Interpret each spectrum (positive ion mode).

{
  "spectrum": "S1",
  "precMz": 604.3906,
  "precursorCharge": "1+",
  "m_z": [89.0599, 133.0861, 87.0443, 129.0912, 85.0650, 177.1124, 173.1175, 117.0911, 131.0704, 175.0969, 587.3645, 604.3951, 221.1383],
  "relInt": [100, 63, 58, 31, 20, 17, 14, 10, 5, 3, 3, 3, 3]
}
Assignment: [M+NH4]+ of C27H54O13; best candidate, uncertain: C=CCOCCOCCOCCOCCOCCOCCOCCOCCOCCOCCOCCOCCO. Likely class: Organooxygen compounds. Elutes at 5.7 min.
Ranked candidates for C27H54O13 [M+NH4]+: 0.56 C=CCOCCOCCOCCOCCOCCOCCOCCOCCOCCOCCOCCOCCO | 0.44 none of these
Peak assignments: 85.0650: C5H9O+ | 87.0443: C4H7O2+ | 89.0599: C4H9O2+ | 117.0911: C6H13O2+ | 129.0912: C7H13O2+ | 131.0704: C6H11O3+ | 133.0861: C6H13O3+ | 173.1175: C9H17O3+ | 177.1124: C8H17O4+ | 604.3951: C27H58NO13+ (precursor)

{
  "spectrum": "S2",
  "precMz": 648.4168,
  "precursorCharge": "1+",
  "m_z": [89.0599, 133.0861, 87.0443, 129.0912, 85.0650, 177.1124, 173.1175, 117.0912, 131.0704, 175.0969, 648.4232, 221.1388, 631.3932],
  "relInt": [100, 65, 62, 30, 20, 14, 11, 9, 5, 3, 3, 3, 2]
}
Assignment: [M+NH4]+ of C29H58O14; best candidate, uncertain: C=CCOCCOCCOCCOCCOCCOCCOCCOCCOCCOCCOCCOCCOCCO. Likely class: Organooxygen compounds. Elutes at 5.8 min.
Ranked candidates for C29H58O14 [M+NH4]+: 0.50 C=CCOCCOCCOCCOCCOCCOCCOCCOCCOCCOCCOCCOCCOCCO | 0.03 C=C(C)OCCOCCOCCOCCOCCOCCOCCOCCOCCOCCOCCOCCOCCO (in silico) | 0.47 none of these
Peak assignments: 85.0650: C5H9O+ | 87.0443: C4H7O2+ | 89.0599: C4H9O2+ | 117.0912: C6H13O2+ | 129.0912: C7H13O2+ | 131.0704: C6H11O3+ | 133.0861: C6H13O3+ | 173.1175: C9H17O3+ | 177.1124: C8H17O4+ | 648.4232: C29H62NO14+ (precursor)

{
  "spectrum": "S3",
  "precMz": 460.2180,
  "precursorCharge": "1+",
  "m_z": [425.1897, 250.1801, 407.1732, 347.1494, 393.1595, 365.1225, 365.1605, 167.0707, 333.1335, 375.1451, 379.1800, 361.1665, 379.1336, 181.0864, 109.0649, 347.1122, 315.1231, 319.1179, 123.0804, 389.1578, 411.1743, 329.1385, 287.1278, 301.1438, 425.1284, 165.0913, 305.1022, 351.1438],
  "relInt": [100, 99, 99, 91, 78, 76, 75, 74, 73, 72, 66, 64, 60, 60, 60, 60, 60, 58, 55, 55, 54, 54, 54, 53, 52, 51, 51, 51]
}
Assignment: Composition C21H34NO10+; not identified further. Elutes at 5.8 min.
Peak assignments: 109.0649: C7H9O+ | 123.0804: C8H11O+ | 165.0913: C10H13O2+ | 167.0707: C9H11O3+ | 181.0864: C10H13O3+ | 250.1801: C15H24NO2+ | 301.1438: C18H21O4+ | 315.1231: C18H19O5+ | 329.1385: C19H21O5+ | 333.1335: C18H21O6+ | 347.1122: C18H19O7+ | 347.1494: C19H23O6+ | 351.1438: C18H23O7+ | 365.1225: C18H21O8+ loss of C3H13NO2 | 365.1605: C19H25O7+ loss of C2H9NO3 | 375.1451: C20H23O7+ loss of CH11NO3

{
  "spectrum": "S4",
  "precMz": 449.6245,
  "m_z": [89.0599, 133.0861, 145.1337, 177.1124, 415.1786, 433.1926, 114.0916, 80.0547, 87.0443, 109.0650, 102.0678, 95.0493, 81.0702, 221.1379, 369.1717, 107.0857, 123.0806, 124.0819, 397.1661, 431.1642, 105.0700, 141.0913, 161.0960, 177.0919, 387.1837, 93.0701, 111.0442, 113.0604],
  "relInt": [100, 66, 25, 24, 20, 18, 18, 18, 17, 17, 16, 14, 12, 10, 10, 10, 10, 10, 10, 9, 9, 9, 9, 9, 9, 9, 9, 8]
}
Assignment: Small ions: 145.1337 C7H17N2O+, 141.0913 C8H13O2+, 133.0861 C6H13O3+, 123.0806 C8H11O+, 114.0916 C6H12NO+, 111.0442 C6H7O2+, 109.0650 C7H9O+, 107.0857 C8H11+, 105.0700 C8H9+, 95.0493 C6H7O+, 93.0701 C7H9+, 89.0599 C4H9O2+, 87.0443 C4H7O2+, 81.0702 C6H9+. Often a marker: 133.0861 (polyethylene glycol unit), 89.0599 (polyethylene glycol unit); isomers are possible. Elutes at 5.9 min.

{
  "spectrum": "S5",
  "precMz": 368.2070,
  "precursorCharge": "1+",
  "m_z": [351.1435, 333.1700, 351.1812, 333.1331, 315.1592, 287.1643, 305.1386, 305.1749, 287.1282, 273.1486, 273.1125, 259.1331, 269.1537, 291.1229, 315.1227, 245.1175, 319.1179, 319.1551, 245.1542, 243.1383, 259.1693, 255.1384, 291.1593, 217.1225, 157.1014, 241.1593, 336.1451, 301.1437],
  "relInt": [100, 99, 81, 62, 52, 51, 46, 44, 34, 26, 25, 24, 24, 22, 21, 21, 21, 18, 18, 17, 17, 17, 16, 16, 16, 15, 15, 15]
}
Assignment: Ion C19H30NO6+, likely [M+NH4]+ of C19H26O6; structure open. Elutes at 6.3 min.
Peak assignments: 157.1014: C12H13+ | 217.1225: C14H17O2+ | 241.1593: C17H21O+ | 243.1383: C16H19O2+ | 245.1542: C16H21O2+ | 255.1384: C17H19O2+ | 259.1331: C16H19O3+ | 259.1693: C17H23O2+ | 269.1537: C18H21O2+ loss of CH9NO4 | 273.1125: C16H17O4+ loss of C3H13NO2 | 273.1486: C17H21O3+ loss of C2H9NO3 | 287.1282: C17H19O4+ loss of C2H11NO2 | 287.1643: C18H23O3+ loss of CH7NO3 | 291.1229: C16H19O5+ loss of C3H11NO | 291.1593: C17H23O4+ loss of C2H7NO2 | 301.1437: C18H21O4+ loss of CH9NO2 | 305.1386: C17H21O5+ loss of C2H9NO | 305.1749: C18H25O4+ loss of CH5NO2 | 315.1592: C19H23O4+ loss of 2 H2O + NH3 | 319.1551: C18H23O5+ loss of CH7NO | 333.1700: C19H25O5+ loss of H2O + NH3 | 351.1812: C19H27O6+ loss of NH3

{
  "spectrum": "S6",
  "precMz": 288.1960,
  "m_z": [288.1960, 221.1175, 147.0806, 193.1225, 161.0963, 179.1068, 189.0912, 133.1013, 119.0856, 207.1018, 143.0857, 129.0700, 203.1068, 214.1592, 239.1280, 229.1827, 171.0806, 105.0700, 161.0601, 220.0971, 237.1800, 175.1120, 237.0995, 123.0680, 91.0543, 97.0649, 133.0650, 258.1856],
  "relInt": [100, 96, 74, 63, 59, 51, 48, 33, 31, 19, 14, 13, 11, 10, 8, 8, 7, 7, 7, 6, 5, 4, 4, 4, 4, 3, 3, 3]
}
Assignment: Ion formula probably C18H26NO2+. Elutes at 6.7 min.
Peak assignments: 105.0700: C8H9+ | 119.0856: C9H11+ | 129.0700: C10H9+ | 133.1013: C10H13+ | 143.0857: C11H11+ | 147.0806: C10H11O+ | 161.0601: C10H9O2+ | 161.0963: C11H13O+ | 171.0806: C12H11O+ | 175.1120: C12H15O+ | 179.1068: C11H15O2+ | 189.0912: C12H13O2+ loss of C6H13N | 193.1225: C12H17O2+ loss of C6H9N | 203.1068: C13H15O2+ loss of C5H11N | 214.1592: C15H20N+ loss of C3H6O2 | 288.1960: C18H26NO2+ (precursor)

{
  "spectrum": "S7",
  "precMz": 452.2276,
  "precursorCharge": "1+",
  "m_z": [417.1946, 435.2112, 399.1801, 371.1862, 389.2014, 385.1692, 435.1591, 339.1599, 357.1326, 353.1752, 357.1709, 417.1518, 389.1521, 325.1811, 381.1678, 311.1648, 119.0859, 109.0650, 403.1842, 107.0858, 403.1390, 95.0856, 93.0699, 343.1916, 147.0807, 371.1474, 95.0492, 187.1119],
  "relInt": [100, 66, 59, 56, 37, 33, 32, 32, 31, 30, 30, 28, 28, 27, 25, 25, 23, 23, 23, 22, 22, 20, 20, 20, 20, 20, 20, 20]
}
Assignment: Ion C23H34NO8+, likely [M+NH4]+ of C23H30O8; structure open. Elutes at 6.7 min.
Peak assignments: 93.0699: C7H9+ | 95.0492: C6H7O+ | 95.0856: C7H11+ | 107.0858: C8H11+ | 109.0650: C7H9O+ | 119.0859: C9H11+ | 147.0807: C10H11O+ | 187.1119: C13H15O+ | 311.1648: C20H23O3+ | 325.1811: C21H25O3+ | 339.1599: C21H23O4+ | 343.1916: C21H27O4+ | 353.1752: C22H25O4+ loss of CH9NO4 | 357.1326: C20H21O6+ loss of C3H13NO2 | 357.1709: C21H25O5+ loss of C2H9NO3 | 371.1862: C22H27O5+ loss of CH7NO3 | 399.1801: C23H27O6+ loss of 2 H2O + NH3

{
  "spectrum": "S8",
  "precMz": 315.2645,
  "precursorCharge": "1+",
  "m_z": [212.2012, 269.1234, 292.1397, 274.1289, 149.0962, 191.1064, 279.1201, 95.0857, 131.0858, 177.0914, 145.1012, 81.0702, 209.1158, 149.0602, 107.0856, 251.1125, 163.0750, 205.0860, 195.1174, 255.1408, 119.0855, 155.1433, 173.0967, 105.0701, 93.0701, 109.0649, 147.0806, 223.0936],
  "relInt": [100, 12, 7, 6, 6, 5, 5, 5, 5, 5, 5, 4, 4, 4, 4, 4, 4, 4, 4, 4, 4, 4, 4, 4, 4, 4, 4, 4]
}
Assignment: Ion C17H35N2O3+, likely [M+H]+ of C17H34N2O3; structure open. Elutes at 6.9 min.
Ranked candidates: 0.20 2-[3-(decanoylamino)propyl-dimethylazaniumyl]acetate, CCCCCCCCCC(=O)NCCC[N+](C)(C)CC(=O)[O-] as [M+H]+ | 0.08 carboxymethyl-[3-(decanoylamino)propyl]-dimethylazanium, CCCCCCCCCC(=O)NCCC[N+](C)(C)CC(=O)O as [M]+ | 0.72 none of these
Peak assignments: 81.0702: C6H9+ | 95.0857: C7H11+ | 107.0856: C8H11+ | 131.0858: C10H11+ | 145.1012: C11H13+ | 149.0602: C9H9O2+ | 149.0962: C10H13O+ | 163.0750: C10H11O2+ | 212.2012: C13H26NO+

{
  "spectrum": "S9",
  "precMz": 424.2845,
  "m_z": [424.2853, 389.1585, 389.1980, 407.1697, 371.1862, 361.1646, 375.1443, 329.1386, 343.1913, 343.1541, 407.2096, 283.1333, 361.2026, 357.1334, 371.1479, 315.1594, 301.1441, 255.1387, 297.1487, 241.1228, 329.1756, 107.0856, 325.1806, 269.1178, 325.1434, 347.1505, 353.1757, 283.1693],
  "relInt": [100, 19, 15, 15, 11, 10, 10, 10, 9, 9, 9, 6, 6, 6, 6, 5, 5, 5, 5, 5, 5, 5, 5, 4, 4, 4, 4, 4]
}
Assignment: Small ions: 107.0856 C8H11+. Elutes at 7.0 min.

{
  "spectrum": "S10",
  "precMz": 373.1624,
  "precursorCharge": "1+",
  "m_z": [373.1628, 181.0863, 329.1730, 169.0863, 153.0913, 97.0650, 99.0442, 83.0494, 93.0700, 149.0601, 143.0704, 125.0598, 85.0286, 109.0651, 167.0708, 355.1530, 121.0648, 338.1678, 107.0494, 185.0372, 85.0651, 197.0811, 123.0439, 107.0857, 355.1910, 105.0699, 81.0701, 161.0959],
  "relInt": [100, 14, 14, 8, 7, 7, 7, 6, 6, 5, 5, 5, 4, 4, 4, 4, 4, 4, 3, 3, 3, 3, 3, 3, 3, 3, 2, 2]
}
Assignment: Ion formula probably C19H26NaO6+. Elutes at 7.0 min.
Peak assignments: 81.0701: C6H9+ | 83.0494: C5H7O+ | 85.0286: C4H5O2+ | 85.0651: C5H9O+ | 93.0700: C7H9+ | 97.0650: C6H9O+ | 99.0442: C5H7O2+ | 105.0699: C8H9+ | 107.0494: C7H7O+ | 107.0857: C8H11+ | 109.0651: C7H9O+ | 121.0648: C8H9O+ | 123.0439: C7H7O2+ | 125.0598: C7H9O2+ | 143.0704: C7H11O3+ | 149.0601: C9H9O2+ | 153.0913: C9H13O2+ | 161.0959: C11H13O+ | 167.0708: C9H11O3+ | 169.0863: C9H13O3+ | 181.0863: C10H13O3+ | 197.0811: C10H13O4+ | 329.1730: C18H26NaO4+ loss of CO2 | 373.1628: C19H26NaO6+ (precursor)

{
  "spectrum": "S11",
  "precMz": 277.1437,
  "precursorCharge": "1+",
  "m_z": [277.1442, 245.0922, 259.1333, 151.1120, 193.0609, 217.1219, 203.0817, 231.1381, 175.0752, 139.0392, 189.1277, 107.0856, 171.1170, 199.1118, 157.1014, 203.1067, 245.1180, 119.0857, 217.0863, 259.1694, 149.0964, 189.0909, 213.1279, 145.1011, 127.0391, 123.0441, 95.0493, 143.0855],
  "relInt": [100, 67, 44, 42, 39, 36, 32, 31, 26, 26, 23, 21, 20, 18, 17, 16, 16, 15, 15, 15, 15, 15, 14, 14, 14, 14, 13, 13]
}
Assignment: Composition C16H21O4+; not identified further. Elutes at 7.3 min.
Peak assignments: 95.0493: C6H7O+ | 107.0856: C8H11+ | 119.0857: C9H11+ | 123.0441: C7H7O2+ | 127.0391: C6H7O3+ | 139.0392: C7H7O3+ | 143.0855: C11H11+ | 145.1011: C11H13+ | 149.0964: C10H13O+ | 151.1120: C10H15O+ | 157.1014: C12H13+ | 171.1170: C13H15+ | 175.0752: C11H11O2+ | 189.0909: C12H13O2+ loss of C4H8O2 | 189.1277: C13H17O+ loss of C3H4O3 | 199.1118: C14H15O+ loss of C2H6O3 | 203.1067: C13H15O2+ loss of C3H6O2 | 213.1279: C15H17O+ loss of CH2O2 + H2O | 217.0863: C13H13O3+ loss of C3H8O | 217.1219: C14H17O2+ loss of C2H4O2 | 231.1381: C15H19O2+ loss of CH2O2 | 245.1180: C15H17O3+ loss of CH4O | 259.1333: C16H19O3+ loss of H2O | 277.1442: C16H21O4+ (precursor)

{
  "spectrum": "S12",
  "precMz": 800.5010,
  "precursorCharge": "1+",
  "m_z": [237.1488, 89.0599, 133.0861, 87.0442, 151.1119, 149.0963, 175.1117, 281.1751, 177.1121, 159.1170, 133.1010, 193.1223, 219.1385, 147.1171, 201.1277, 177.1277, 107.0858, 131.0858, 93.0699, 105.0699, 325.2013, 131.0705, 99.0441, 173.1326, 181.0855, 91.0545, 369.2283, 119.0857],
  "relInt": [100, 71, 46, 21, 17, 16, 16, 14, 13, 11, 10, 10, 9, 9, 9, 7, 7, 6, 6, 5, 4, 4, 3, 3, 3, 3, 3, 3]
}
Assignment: Small ions: 159.1170 C12H15+, 151.1119 C10H15O+, 149.0963 C10H13O+, 147.1171 C11H15+, 133.1010 C10H13+, 133.0861 C6H13O3+, 131.0858 C10H11+, 107.0858 C8H11+, 105.0699 C8H9+, 93.0699 C7H9+, 89.0599 C4H9O2+, 87.0442 C4H7O2+. Often a marker: 133.0861 (polyethylene glycol unit), 89.0599 (polyethylene glycol unit); isomers are possible. Elutes at 8.0 min.

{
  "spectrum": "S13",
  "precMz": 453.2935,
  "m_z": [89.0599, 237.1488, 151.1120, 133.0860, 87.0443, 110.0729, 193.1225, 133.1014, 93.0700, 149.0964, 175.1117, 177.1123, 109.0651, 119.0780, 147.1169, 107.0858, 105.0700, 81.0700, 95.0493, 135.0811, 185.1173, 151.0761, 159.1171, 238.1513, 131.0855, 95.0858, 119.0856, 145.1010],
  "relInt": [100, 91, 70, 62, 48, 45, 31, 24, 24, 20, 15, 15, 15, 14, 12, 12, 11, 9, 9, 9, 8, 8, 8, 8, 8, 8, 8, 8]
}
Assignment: Small ions: 159.1171 C12H15+, 151.1120 C10H15O+, 149.0964 C10H13O+, 147.1169 C11H15+, 145.1010 C11H13+, 133.1014 C10H13+, 133.0860 C6H13O3+, 131.0855 C10H11+, 119.0856 C9H11+, 109.0651 C7H9O+, 107.0858 C8H11+, 105.0700 C8H9+, 95.0858 C7H11+, 95.0493 C6H7O+, 93.0700 C7H9+, 89.0599 C4H9O2+, 87.0443 C4H7O2+, 81.0700 C6H9+. Often a marker: 133.0860 (polyethylene glycol unit), 89.0599 (polyethylene glycol unit); isomers are possible. Elutes at 8.1 min.

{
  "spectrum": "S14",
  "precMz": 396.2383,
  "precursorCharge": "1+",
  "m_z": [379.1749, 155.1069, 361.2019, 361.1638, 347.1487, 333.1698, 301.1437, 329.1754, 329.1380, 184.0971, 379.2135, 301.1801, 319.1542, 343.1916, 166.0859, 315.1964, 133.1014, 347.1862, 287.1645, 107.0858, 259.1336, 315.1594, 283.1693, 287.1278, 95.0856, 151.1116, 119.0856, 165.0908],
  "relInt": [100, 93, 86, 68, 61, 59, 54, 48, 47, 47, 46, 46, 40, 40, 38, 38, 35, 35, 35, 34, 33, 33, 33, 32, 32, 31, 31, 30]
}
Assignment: Composition C21H34NO6+; not identified further. Elutes at 8.3 min.
Peak assignments: 95.0856: C7H11+ | 107.0858: C8H11+ | 119.0856: C9H11+ | 133.1014: C10H13+ | 151.1116: C10H15O+ | 155.1069: C9H15O2+ | 165.0908: C10H13O2+ | 166.0859: C9H12NO2+ | 184.0971: C9H14NO3+ | 283.1693: C19H23O2+ | 287.1645: C18H23O3+ | 301.1437: C18H21O4+ loss of C3H13NO2 | 301.1801: C19H25O3+ loss of C2H9NO3 | 315.1594: C19H23O4+ loss of C2H11NO2 | 315.1964: C20H27O3+ loss of CH7NO3 | 319.1542: C18H23O5+ loss of C3H11NO | 329.1754: C20H25O4+ loss of CH9NO2 | 333.1698: C19H25O5+ loss of C2H9NO | 343.1916: C21H27O4+ loss of 2 H2O + NH3 | 347.1862: C20H27O5+ loss of CH7NO | 361.2019: C21H29O5+ loss of H2O + NH3

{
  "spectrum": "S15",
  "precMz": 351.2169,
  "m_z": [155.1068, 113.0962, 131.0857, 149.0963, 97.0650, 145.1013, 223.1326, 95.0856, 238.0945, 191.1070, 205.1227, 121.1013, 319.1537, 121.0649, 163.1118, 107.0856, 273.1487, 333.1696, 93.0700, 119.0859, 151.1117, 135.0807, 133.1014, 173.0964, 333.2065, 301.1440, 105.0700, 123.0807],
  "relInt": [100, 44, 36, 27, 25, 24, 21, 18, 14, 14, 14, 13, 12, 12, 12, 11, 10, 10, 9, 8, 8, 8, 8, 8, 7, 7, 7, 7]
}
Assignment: Composition C20H31O5+; not identified further. This scan alone may not settle the call. Elutes at 8.4 min.
Peak assignments: 93.0700: C7H9+ | 95.0856: C7H11+ | 97.0650: C6H9O+ | 105.0700: C8H9+ | 107.0856: C8H11+ | 113.0962: C7H13O+ | 119.0859: C9H11+ | 121.0649: C8H9O+ | 121.1013: C9H13+ | 123.0807: C8H11O+ | 131.0857: C10H11+ | 133.1014: C10H13+ | 135.0807: C9H11O+ | 145.1013: C11H13+ | 149.0963: C10H13O+ | 151.1117: C10H15O+ | 155.1068: C9H15O2+ | 163.1118: C11H15O+ | 173.0964: C12H13O+ | 191.1070: C12H15O2+ | 205.1227: C13H17O2+ | 223.1326: C13H19O3+ | 273.1487: C17H21O3+ loss of C3H10O2 | 333.2065: C20H29O4+ loss of H2O

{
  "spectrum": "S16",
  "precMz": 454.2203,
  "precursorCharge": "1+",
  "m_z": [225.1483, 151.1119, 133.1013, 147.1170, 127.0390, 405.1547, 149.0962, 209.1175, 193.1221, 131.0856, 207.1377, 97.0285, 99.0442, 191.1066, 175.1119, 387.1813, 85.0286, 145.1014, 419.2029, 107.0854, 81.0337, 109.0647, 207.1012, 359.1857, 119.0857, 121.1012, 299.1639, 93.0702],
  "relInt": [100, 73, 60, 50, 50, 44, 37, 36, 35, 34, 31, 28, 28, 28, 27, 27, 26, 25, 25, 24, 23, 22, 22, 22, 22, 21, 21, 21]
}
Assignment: Candidate ion formulas, none certain: C19H37NO9P+ 0.24. Small ions: 151.1119 C10H15O+, 149.0962 C10H13O+, 147.1170 C11H15+, 145.1014 C11H13+, 133.1013 C10H13+, 131.0856 C10H11+, 127.0390 C6H7O3+, 121.1012 C9H13+, 119.0857 C9H11+, 109.0647 C7H9O+, 107.0854 C8H11+, 99.0442 C5H7O2+, 97.0285 C5H5O2+, 93.0702 C7H9+, 85.0286 C4H5O2+, 81.0337 C5H5O+. Elutes at 8.4 min.

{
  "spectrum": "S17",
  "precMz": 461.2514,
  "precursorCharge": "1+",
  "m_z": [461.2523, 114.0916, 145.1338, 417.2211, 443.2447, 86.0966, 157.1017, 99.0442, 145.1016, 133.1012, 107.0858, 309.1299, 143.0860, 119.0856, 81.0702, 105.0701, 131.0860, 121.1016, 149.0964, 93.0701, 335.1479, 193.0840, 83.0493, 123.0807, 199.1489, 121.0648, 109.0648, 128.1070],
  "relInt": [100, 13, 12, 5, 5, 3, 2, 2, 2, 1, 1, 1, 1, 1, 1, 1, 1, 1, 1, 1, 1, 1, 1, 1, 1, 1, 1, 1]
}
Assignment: Small ions: 157.1017 C12H13+, 149.0964 C10H13O+, 145.1338 C7H17N2O+, 145.1016 C11H13+, 143.0860 C11H11+, 133.1012 C10H13+, 131.0860 C10H11+, 128.1070 C7H14NO+, 123.0807 C8H11O+, 121.1016 C9H13+, 121.0648 C8H9O+, 119.0856 C9H11+, 114.0916 C6H12NO+, 109.0648 C7H9O+, 107.0858 C8H11+, 105.0701 C8H9+, 99.0442 C5H7O2+, 93.0701 C7H9+, 86.0966 C5H12N+, 83.0493 C5H7O+, 81.0702 C6H9+. Often a marker: 86.0966 (leucine or isoleucine immonium); isomers are possible. Elutes at 8.6 min.

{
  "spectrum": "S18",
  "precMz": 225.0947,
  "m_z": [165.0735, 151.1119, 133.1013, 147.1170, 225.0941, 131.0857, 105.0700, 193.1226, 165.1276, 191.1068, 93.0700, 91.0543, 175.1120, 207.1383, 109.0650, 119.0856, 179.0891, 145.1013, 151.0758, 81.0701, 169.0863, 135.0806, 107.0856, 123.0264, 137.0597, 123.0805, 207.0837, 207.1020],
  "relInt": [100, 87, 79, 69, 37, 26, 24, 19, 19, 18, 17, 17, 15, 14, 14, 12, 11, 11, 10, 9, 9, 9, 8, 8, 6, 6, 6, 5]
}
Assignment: Ion formula probably C12H17O2S+. Elutes at 8.7 min.
Peak assignments: 81.0701: C6H9+ | 91.0543: C7H7+ | 93.0700: C7H9+ | 105.0700: C8H9+ | 107.0856: C8H11+ | 109.0650: C7H9O+ | 119.0856: C9H11+ | 123.0264: C7H7S+ | 123.0805: C8H11O+ | 131.0857: C10H11+ loss of C2H6O2S | 133.1013: C10H13+ loss of C2H4O2S | 135.0806: C9H11O+ loss of C3H6OS | 137.0597: C8H9O2+ loss of C4H8S | 145.1013: C11H13+ loss of CH4O2S | 147.1170: C11H15+ loss of CH2O2S | 151.0758: C9H11O2+ loss of C3H6S | 151.1119: C10H15O+ loss of C2H2OS | 165.0735: C10H13S+ loss of C2H4O2 | 165.1276: C11H17O+ loss of COS | 175.1120: C12H15O+ loss of H2OS | 179.0891: C11H15S+ loss of CH2O2 | 191.1068: C12H15O2+ loss of H2S | 193.1226: C12H17O2+ loss of S | 207.0837: C12H15OS+ loss of H2O | 225.0941: C12H17O2S+ (precursor)

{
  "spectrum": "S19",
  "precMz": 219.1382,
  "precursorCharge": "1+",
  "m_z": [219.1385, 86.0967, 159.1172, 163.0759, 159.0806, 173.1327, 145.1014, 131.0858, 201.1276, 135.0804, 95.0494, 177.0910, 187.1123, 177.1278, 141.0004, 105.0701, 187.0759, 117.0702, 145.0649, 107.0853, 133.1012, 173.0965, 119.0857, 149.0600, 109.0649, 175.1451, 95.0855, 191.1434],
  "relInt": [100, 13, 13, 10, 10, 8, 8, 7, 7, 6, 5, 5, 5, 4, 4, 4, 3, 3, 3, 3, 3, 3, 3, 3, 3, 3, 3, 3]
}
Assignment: Losses from the precursor: H2O to 201.1276, CH2O2 to 173.1327, C4H8 to 163.0759, C2H4O2 to 159.1172. Small ions: 173.1327 C13H17+, 159.1172 C12H15+, 145.1014 C11H13+, 135.0804 C9H11O+, 133.1012 C10H13+, 131.0858 C10H11+, 119.0857 C9H11+, 117.0702 C9H9+, 109.0649 C7H9O+, 107.0853 C8H11+, 105.0701 C8H9+, 95.0855 C7H11+, 95.0494 C6H7O+, 86.0967 C5H12N+. Often a marker: 86.0967 (leucine or isoleucine immonium); isomers are possible. Elutes at 8.8 min.

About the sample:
Source given for the study: Ocean Environmental Samples
Instrument: Q Exactive
Method: Q Exactive
Setting: ocean, CCE P2107 cruise
Dataset: 220420 CCEP2107JA EnvMetabOrbi
